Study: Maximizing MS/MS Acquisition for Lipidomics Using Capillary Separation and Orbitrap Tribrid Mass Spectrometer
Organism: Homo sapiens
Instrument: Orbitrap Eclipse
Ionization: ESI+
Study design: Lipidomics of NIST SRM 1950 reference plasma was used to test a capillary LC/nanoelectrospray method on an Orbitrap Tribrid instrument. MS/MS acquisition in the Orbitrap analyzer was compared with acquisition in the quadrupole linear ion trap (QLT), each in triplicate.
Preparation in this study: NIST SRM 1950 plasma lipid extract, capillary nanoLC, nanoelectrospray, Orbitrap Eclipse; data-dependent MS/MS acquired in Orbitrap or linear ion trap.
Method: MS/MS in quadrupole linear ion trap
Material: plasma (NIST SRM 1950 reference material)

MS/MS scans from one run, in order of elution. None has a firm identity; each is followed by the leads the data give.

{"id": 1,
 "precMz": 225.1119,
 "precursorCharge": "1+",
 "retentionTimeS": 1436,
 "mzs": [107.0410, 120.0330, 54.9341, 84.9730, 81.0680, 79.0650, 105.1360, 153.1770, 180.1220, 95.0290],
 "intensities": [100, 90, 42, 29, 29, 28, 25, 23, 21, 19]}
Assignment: The ion is C12H17O4+. A better scan would help confirm this. Some main peaks are unassigned, so the spectrum may be mixed.

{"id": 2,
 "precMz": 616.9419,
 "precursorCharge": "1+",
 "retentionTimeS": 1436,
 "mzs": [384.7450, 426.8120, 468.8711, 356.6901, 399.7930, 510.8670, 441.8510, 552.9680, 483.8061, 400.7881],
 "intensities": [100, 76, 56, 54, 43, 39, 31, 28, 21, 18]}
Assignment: Reads as inorganic or metal-containing ion.

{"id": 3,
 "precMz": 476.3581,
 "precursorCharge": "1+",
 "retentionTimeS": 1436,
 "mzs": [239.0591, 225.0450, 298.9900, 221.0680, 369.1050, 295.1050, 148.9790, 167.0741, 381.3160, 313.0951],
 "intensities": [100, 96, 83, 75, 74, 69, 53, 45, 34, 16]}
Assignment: No confident match or formula.

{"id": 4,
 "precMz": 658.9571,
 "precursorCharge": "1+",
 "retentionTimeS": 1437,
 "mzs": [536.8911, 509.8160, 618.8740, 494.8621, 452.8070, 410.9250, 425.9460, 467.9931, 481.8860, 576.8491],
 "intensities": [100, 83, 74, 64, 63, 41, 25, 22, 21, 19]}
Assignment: Reads as inorganic or metal-containing ion.

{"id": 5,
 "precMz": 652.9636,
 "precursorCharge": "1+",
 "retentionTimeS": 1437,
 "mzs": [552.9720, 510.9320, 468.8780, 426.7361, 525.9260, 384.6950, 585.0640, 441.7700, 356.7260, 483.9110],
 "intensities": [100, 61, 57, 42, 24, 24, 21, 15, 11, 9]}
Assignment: Reads as inorganic or metal-containing ion.

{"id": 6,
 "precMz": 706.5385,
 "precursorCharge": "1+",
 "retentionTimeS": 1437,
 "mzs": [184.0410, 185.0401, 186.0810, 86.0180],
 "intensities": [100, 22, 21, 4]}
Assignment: Ion formula probably C38H77NO8P+. A better scan would help confirm this.

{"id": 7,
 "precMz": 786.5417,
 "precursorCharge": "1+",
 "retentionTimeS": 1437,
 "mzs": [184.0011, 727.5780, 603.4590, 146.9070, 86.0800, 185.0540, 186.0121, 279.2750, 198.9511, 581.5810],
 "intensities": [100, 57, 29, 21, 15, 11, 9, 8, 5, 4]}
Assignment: Ion formula probably C44H78NNaO7P+. A better scan would help confirm this.

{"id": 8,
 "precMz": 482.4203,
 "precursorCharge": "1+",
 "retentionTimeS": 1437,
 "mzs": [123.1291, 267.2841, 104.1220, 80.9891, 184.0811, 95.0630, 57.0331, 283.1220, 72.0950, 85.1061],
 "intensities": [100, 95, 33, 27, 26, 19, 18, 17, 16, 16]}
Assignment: Unassigned.

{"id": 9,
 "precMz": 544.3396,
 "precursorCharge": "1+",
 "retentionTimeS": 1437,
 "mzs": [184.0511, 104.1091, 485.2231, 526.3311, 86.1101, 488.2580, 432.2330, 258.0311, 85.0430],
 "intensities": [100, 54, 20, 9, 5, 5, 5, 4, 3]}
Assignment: Tentatively the lipid LPC 20:4 (C28H50NO7P, [M+H]+).

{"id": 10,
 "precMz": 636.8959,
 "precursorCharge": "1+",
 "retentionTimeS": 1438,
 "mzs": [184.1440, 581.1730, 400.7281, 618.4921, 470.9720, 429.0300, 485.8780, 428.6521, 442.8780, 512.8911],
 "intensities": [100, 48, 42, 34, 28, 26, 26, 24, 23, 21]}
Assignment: Reads as inorganic or metal-containing ion.

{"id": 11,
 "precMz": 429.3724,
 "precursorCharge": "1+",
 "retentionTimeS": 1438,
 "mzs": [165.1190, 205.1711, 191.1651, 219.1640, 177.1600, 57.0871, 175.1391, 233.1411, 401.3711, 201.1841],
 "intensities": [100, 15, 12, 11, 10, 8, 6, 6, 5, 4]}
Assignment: The ion is C29H49O2+. A better scan would help confirm this. Some main peaks are unassigned, so the spectrum may be mixed.

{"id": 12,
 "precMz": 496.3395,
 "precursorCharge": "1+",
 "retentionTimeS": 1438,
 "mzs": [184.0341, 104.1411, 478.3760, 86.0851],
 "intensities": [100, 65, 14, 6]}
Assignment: Ion formula probably C24H51NO7P+. A better scan would help confirm this. Some main peaks are unassigned, so the spectrum may be mixed.

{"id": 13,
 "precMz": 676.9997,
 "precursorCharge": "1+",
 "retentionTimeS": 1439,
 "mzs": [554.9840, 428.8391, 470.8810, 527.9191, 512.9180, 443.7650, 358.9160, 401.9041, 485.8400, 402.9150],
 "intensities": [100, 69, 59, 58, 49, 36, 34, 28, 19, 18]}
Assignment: Reads as inorganic or metal-containing ion.

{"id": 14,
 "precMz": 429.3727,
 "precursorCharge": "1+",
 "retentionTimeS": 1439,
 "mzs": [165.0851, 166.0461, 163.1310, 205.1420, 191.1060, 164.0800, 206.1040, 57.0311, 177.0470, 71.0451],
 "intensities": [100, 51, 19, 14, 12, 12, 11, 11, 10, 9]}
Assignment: Ion formula probably C29H49O2+. Some main peaks are unassigned, so the spectrum may be mixed.

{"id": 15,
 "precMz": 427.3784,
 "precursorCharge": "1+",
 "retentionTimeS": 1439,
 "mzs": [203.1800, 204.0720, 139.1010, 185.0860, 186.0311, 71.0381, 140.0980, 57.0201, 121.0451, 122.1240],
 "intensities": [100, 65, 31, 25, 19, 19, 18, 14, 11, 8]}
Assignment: The ion is C26H51O4+. A better scan would help confirm this. Some main peaks are unassigned, so the spectrum may be mixed.

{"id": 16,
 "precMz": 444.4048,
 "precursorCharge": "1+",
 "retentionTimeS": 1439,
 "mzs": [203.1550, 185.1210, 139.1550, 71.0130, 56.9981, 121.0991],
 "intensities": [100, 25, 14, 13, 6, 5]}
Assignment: The ion is C26H54NO4+. A better scan would help confirm this. Some main peaks are unassigned, so the spectrum may be mixed.

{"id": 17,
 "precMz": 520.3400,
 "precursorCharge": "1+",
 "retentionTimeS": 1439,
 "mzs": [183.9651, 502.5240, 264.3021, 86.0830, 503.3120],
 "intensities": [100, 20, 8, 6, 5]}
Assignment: The ion is C26H51NO7P+. A better scan would help confirm this.

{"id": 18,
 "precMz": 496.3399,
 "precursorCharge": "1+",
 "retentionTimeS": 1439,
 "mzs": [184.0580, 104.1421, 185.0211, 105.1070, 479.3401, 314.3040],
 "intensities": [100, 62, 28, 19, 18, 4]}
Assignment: Ion formula probably C24H51NO7P+.

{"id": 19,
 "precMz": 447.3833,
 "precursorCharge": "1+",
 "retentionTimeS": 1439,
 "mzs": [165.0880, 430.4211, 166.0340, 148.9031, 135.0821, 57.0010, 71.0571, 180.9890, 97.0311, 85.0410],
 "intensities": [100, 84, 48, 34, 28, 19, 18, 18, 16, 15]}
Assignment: Ion formula probably C29H51O3+. Some main peaks are unassigned, so the spectrum may be mixed.

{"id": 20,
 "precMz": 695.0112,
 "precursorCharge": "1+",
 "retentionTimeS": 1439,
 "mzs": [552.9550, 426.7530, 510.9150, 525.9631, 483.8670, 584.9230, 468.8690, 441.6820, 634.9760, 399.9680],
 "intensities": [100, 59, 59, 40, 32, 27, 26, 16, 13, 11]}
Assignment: Reads as inorganic or metal-containing ion.

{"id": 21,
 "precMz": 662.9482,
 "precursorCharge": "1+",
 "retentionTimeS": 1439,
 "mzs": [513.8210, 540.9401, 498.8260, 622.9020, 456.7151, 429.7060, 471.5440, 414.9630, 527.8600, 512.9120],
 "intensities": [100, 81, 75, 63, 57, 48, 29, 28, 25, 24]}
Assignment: Reads as inorganic or metal-containing ion.

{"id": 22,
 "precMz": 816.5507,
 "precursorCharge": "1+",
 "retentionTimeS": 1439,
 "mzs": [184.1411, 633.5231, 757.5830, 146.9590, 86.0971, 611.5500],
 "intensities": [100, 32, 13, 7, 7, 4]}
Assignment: Ion formula probably C45H80NNaO8P+. Some main peaks are unassigned, so the spectrum may be mixed.

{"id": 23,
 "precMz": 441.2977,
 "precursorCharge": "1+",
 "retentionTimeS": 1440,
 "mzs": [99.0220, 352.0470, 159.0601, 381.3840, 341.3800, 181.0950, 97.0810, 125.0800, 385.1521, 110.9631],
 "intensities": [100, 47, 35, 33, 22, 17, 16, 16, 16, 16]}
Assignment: No annotation.

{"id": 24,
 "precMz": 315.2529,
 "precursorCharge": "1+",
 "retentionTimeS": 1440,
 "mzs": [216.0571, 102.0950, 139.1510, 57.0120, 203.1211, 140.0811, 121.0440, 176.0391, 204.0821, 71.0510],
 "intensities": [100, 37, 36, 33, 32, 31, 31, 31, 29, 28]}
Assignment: The ion is C18H35O4+. A better scan would help confirm this. Some main peaks are unassigned, so the spectrum may be mixed.

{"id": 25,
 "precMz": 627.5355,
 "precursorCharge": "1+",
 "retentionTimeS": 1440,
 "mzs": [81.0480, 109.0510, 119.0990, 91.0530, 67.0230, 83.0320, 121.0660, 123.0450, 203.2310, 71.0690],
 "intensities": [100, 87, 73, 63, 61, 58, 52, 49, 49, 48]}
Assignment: Ion formula probably C41H71O4+. A better scan would help confirm this.

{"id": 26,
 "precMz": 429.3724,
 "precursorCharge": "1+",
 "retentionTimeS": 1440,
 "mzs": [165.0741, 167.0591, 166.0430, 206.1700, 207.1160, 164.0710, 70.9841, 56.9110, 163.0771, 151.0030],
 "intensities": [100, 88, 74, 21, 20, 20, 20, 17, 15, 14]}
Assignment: The ion is C29H49O2+. A better scan would help confirm this. Some main peaks are unassigned, so the spectrum may be mixed.

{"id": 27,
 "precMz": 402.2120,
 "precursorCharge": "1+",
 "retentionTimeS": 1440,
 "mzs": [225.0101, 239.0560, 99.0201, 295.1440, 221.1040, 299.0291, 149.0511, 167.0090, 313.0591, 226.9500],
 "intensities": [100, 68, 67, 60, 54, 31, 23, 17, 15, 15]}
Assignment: Reads as siloxane background ion. A better scan would help confirm this.

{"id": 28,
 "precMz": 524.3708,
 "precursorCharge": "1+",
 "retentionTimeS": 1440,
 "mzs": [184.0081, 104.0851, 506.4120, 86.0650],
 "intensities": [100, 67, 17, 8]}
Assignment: Ion formula probably C26H55NO7P+.

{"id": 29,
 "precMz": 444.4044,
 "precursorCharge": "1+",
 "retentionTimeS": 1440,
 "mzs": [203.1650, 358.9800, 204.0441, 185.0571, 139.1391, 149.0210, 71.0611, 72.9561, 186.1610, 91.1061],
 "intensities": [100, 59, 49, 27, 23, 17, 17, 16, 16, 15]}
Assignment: Ion formula probably C26H54NO4+. Some main peaks are unassigned, so the spectrum may be mixed.

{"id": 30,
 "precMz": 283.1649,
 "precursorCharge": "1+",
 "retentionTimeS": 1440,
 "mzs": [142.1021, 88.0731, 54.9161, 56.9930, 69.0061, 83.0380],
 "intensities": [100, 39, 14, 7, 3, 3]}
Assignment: Ion formula probably C14H23N2O4+. A better scan would help confirm this. Some main peaks are unassigned, so the spectrum may be mixed.

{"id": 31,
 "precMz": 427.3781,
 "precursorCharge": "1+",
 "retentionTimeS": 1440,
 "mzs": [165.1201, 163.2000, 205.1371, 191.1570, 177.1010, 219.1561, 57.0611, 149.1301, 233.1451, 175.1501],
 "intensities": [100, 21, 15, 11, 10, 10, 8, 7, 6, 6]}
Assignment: Ion formula probably C26H51O4+. A better scan would help confirm this. Some main peaks are unassigned, so the spectrum may be mixed.

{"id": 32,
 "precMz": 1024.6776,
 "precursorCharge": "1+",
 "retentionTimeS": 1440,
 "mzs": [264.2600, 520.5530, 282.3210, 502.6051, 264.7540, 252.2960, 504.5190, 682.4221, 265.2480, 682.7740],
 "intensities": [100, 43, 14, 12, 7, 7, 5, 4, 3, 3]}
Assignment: Ion formula probably C52H98NO18+. A better scan would help confirm this. Some main peaks are unassigned, so the spectrum may be mixed.

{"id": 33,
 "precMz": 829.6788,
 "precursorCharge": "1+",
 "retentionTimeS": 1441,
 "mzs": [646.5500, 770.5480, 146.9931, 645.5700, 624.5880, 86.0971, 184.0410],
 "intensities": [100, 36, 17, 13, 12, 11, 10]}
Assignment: Ion formula probably C47H94N2O7P+.
Annotated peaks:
  646.5500 C37H77NO5P+
  645.5700 C37H78N2O4P+
  86.0971 C5H12N+

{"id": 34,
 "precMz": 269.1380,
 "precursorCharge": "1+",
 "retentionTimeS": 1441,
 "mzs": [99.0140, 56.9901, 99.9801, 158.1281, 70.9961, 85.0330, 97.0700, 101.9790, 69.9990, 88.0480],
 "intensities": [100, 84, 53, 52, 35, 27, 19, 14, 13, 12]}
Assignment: No confident match or formula.
